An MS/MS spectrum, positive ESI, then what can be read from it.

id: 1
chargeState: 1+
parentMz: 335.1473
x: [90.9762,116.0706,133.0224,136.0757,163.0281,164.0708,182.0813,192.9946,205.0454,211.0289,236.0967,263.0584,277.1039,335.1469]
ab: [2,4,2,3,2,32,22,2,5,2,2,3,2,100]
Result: Small ions: 136.0757 C8H10NO+, 116.0706 C5H10NO2+. Retention time: 166 s.

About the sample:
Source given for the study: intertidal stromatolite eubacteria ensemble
MS platform: Q Exactive
Preparation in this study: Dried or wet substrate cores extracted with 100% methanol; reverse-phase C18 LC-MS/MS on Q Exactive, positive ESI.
Time: day 2
Method: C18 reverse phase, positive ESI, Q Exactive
Setting: Middle of pool
Core depth: bottom
Material: stromatolite substrate core
Extract: methanol (100%)
Project: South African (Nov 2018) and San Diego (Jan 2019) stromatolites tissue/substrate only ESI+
